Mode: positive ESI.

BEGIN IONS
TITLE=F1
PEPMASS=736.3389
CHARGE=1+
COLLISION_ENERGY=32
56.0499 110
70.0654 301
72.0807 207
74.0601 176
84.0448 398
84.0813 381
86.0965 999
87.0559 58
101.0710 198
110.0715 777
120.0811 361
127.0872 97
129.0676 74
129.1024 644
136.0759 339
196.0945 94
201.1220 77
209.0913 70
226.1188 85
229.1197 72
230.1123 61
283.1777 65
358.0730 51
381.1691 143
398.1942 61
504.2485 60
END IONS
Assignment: Low-mass fragments fit 136.0759 C8H10NO+, 129.1024 C6H13N2O+, 127.0872 C6H11N2O+, 120.0811 C8H10N+, 110.0715 C5H8N3+, 101.0710 C4H9N2O+, 87.0559 C3H7N2O+, 86.0965 C5H12N+, 84.0813 C5H10N+, 84.0448 C4H6NO+, 74.0601 C3H8NO+, 72.0807 C4H10N+, 70.0654 C4H8N+, 56.0499 C3H6N+. Commonly read as 136.0759 (tyrosine immonium), 120.0811 (phenylalanine immonium), 110.0715 (histidine immonium), though other structures fit. Formula: undetermined. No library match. The spectrum may be mixed. Elutes at 484 s.

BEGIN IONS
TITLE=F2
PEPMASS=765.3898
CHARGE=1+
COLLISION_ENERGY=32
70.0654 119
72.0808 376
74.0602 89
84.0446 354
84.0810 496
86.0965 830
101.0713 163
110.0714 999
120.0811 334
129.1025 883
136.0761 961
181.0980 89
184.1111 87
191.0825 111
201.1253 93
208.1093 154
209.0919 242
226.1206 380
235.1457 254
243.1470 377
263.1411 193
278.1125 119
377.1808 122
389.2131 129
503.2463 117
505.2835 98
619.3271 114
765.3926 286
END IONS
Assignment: Low-mass fragments fit 136.0761 C8H10NO+, 129.1025 C6H13N2O+, 120.0811 C8H10N+, 110.0714 C5H8N3+, 101.0713 C4H9N2O+, 86.0965 C5H12N+, 84.0810 C5H10N+, 84.0446 C4H6NO+, 74.0602 C3H8NO+, 72.0808 C4H10N+, 70.0654 C4H8N+. Commonly read as 136.0761 (tyrosine immonium), 120.0811 (phenylalanine immonium), 110.0714 (histidine immonium), though other structures fit. Formula: undetermined. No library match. The spectrum may be mixed. Elutes at 490 s.

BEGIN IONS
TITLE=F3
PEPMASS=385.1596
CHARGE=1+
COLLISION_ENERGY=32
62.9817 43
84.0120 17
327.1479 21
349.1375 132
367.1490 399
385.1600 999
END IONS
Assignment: Mass differences fit H2O to 367.1490. Formula: undetermined. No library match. Elutes at 486 s.

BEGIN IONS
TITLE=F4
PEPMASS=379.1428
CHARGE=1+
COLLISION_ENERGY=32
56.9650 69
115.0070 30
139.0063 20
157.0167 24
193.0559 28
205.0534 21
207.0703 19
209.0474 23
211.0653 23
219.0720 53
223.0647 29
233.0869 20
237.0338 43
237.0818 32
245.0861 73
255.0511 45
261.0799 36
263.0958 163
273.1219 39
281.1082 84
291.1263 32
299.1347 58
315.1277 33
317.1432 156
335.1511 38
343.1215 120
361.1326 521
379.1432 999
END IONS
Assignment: Mass differences fit H2O to 361.1326, 2 H2O to 343.1215. Formula: undetermined. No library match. Elutes at 485 s.

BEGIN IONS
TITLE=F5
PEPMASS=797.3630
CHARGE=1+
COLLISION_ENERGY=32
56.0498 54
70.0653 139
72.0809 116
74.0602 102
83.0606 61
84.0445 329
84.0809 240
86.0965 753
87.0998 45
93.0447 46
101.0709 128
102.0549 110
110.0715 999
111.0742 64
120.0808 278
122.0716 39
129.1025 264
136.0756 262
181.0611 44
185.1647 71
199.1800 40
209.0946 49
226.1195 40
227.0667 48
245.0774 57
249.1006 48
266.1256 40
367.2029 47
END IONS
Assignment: Low-mass fragments fit 136.0756 C8H10NO+, 129.1025 C6H13N2O+, 120.0808 C8H10N+, 110.0715 C5H8N3+, 102.0549 C4H8NO2+, 101.0709 C4H9N2O+, 86.0965 C5H12N+, 84.0809 C5H10N+, 84.0445 C4H6NO+, 83.0606 C4H7N2+, 74.0602 C3H8NO+, 72.0809 C4H10N+, 70.0653 C4H8N+, 56.0498 C3H6N+. Commonly read as 136.0756 (tyrosine immonium), 120.0808 (phenylalanine immonium), 110.0715 (histidine immonium), though other structures fit. Formula: undetermined. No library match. The spectrum may be mixed. Elutes at 490 s.

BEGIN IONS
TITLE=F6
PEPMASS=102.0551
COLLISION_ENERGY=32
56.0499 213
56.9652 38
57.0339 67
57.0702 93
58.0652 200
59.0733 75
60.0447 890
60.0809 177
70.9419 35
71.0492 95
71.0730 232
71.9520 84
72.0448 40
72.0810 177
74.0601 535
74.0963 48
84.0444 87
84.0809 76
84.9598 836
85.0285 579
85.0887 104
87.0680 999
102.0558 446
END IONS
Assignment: The ion is C4H8NO2+. The spectrum may be mixed. Elutes at 485 s.

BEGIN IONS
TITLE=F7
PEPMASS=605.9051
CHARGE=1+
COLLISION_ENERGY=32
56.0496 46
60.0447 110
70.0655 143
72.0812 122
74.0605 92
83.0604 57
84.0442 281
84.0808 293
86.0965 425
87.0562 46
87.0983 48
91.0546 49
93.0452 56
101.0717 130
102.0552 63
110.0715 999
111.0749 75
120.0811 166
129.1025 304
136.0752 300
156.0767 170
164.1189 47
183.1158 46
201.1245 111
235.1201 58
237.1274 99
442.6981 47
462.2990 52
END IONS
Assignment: Low-mass fragments fit 156.0767 C6H10N3O2+, 129.1025 C6H13N2O+, 120.0811 C8H10N+, 110.0715 C5H8N3+, 102.0552 C4H8NO2+, 93.0452 C5H5N2+, 86.0965 C5H12N+, 84.0808 C5H10N+, 84.0442 C4H6NO+, 83.0604 C4H7N2+, 74.0605 C3H8NO+, 72.0812 C4H10N+, 70.0655 C4H8N+, 60.0447 C2H6NO+. Commonly read as 120.0811 (phenylalanine immonium), 110.0715 (histidine immonium), 86.0965 (leucine or isoleucine immonium), though other structures fit. Formula: undetermined. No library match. The spectrum may be mixed. Elutes at 484 s.

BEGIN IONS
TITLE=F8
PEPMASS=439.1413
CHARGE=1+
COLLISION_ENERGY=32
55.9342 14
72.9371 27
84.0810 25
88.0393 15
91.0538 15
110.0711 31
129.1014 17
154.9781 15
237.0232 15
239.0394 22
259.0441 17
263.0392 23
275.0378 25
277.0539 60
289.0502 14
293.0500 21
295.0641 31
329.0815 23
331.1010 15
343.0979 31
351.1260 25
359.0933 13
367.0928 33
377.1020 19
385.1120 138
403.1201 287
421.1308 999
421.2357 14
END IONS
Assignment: Mass differences fit H2O to 421.1308, 2 H2O to 403.1201. Ranked ion formulas (unconfirmed): C20H22F3N4O2S+ (score 0.10, explains 82%). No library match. Elutes at 488 s.

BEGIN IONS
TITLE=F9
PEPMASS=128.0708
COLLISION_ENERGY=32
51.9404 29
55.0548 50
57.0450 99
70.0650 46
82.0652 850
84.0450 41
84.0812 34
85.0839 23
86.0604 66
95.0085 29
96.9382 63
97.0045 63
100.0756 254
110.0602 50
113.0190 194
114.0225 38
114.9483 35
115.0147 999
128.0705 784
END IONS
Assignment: The ion is C6H10NO2+. Elutes at 485 s.

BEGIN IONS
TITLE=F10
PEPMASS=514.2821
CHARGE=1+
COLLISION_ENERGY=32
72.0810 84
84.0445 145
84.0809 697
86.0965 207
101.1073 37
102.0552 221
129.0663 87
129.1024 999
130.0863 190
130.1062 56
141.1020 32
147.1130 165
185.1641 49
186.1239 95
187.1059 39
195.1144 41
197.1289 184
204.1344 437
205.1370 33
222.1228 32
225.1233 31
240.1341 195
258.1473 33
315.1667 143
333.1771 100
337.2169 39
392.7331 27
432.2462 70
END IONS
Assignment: Best ion formula, uncertain: C29H40NO7+. This scan alone may not settle the call. The spectrum may be mixed. Elutes at 486 s.

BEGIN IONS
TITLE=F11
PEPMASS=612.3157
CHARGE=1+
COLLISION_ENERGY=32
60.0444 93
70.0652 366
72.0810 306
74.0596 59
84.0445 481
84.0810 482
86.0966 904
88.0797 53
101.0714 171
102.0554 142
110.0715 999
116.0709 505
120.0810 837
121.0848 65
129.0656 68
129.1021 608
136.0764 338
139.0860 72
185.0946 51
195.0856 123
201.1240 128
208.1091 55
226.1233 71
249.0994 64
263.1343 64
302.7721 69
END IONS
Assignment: Low-mass fragments fit 129.1021 C6H13N2O+, 129.0656 C5H9N2O2+, 120.0810 C8H10N+, 116.0709 C5H10NO2+, 110.0715 C5H8N3+, 102.0554 C4H8NO2+, 101.0714 C4H9N2O+, 86.0966 C5H12N+, 84.0810 C5H10N+, 84.0445 C4H6NO+, 74.0596 C3H8NO+, 72.0810 C4H10N+, 70.0652 C4H8N+, 60.0444 C2H6NO+. Commonly read as 120.0810 (phenylalanine immonium), 110.0715 (histidine immonium), 86.0966 (leucine or isoleucine immonium), though other structures fit. Formula: undetermined. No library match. The spectrum may be mixed. Elutes at 484 s.

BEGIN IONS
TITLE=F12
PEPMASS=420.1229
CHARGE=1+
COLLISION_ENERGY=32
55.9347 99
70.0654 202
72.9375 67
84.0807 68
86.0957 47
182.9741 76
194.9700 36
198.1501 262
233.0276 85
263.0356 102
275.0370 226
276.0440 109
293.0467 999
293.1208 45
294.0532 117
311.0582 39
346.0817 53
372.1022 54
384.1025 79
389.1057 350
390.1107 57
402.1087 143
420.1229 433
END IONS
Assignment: Probably not a sample metabolite as such: iron adduct ion, FeC17H31NO5Cl+. Confidence 0.52. Elutes at 488 s.

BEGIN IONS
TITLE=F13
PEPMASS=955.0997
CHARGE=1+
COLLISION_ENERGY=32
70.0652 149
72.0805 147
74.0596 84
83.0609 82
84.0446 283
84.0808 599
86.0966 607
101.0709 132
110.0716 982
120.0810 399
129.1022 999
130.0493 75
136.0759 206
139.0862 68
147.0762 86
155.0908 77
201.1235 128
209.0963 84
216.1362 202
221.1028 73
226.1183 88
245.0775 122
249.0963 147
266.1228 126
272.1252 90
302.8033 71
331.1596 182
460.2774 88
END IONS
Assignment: Low-mass fragments fit 147.0762 C5H11N2O3+, 136.0759 C8H10NO+, 129.1022 C6H13N2O+, 120.0810 C8H10N+, 110.0716 C5H8N3+, 101.0709 C4H9N2O+, 86.0966 C5H12N+, 84.0808 C5H10N+, 84.0446 C4H6NO+, 83.0609 C4H7N2+, 74.0596 C3H8NO+, 72.0805 C4H10N+, 70.0652 C4H8N+. Commonly read as 136.0759 (tyrosine immonium), 120.0810 (phenylalanine immonium), 110.0716 (histidine immonium), though other structures fit. Formula: undetermined. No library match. The spectrum may be mixed. Elutes at 484 s.

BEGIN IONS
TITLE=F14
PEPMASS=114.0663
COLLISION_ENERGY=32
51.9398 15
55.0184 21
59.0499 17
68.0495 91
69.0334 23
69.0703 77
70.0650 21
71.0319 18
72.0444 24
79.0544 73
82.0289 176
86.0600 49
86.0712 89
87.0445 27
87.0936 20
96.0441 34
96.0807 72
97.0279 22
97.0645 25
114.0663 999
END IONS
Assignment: The ion is C4H8N3O+. The spectrum may be mixed. Elutes at 485 s.

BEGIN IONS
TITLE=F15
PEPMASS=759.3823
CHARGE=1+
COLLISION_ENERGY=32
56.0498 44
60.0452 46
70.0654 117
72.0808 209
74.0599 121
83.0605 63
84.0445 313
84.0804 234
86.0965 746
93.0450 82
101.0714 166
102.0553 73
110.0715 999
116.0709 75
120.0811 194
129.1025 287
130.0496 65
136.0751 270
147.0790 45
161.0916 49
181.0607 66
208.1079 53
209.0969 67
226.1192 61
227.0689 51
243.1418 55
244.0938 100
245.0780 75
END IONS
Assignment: Low-mass fragments fit 130.0496 C5H8NO3+, 129.1025 C6H13N2O+, 120.0811 C8H10N+, 116.0709 C5H10NO2+, 110.0715 C5H8N3+, 102.0553 C4H8NO2+, 101.0714 C4H9N2O+, 93.0450 C5H5N2+, 86.0965 C5H12N+, 84.0804 C5H10N+, 84.0445 C4H6NO+, 83.0605 C4H7N2+, 74.0599 C3H8NO+, 72.0808 C4H10N+, 70.0654 C4H8N+. Commonly read as 120.0811 (phenylalanine immonium), 110.0715 (histidine immonium), 86.0965 (leucine or isoleucine immonium), though other structures fit. Formula: undetermined. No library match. The spectrum may be mixed. Elutes at 490 s.

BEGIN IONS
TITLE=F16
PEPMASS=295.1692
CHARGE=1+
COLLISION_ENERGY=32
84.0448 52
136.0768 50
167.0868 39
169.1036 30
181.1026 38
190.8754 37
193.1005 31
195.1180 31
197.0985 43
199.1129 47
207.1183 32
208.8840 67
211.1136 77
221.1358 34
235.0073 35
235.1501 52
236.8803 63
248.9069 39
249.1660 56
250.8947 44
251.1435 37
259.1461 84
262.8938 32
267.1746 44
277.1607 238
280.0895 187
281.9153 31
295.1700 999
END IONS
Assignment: Mass differences fit CO to 267.1746. Low-mass fragments fit 84.0448 C4H6NO+. Commonly read as 84.0448 (glutamate or glutamine fragment), though other structures fit. Formula: undetermined. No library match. Elutes at 489 s.

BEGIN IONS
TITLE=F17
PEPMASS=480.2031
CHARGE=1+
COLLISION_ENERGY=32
81.0702 336 C6H9+
84.0805 165 C5H10N+
86.0968 150 C5H12N+
110.0714 178
148.0049 628 C2H7NNaO3S+
186.1268 143
237.0446 162 C11H11NO3S+•
302.7684 218
364.1852 999 C18H29NaO6+•
462.1914 264 C22H33NNaO6S+
END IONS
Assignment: Best ion formula, uncertain: C22H35NNaO7S+. This ion alone may not settle the call. Confidence 0.76. Elutes at 484 s.

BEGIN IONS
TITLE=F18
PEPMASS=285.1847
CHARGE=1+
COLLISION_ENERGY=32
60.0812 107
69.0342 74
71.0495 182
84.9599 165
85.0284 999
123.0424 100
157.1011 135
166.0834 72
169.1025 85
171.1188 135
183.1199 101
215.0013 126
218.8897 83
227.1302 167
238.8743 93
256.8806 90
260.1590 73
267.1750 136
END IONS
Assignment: Mass differences fit H2O to 267.1750. Low-mass fragments fit 157.1011 C12H13+, 85.0284 C4H5O2+, 71.0495 C4H7O+, 60.0812 C3H10N+. Commonly read as 85.0284 (the acylcarnitine marker), though other structures fit. Formula: undetermined. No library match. Elutes at 489 s.

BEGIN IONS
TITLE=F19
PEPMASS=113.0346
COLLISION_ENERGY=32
57.0339 10 C3H5O+
58.0657 11
67.0546 16
68.0498 14
69.0450 39 C3H5N2+
70.0289 205 C3H4NO+
82.0290 28
85.0274 12
85.0652 12
85.0763 14
86.0606 11
86.0720 16
95.0243 17 C4H3N2O+
95.0496 17
96.0080 140 C4H2NO2+
96.0448 12
99.0036 23
113.0351 999 C4H5N2O2+ (precursor)
END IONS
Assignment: Tentatively Uracil, O=c1cc[nH]c(=O)[nH]1 (C4H4N2O2, [M+H]+). Confidence 0.65. Elutes at 485 s.
Ranked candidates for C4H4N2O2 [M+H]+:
Uracil, O=c1cc[nH]c(=O)[nH]1 (0.65)
something else (0.35)

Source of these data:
Instrument: Thermo Q Exactive HF-X Orbitrap
Run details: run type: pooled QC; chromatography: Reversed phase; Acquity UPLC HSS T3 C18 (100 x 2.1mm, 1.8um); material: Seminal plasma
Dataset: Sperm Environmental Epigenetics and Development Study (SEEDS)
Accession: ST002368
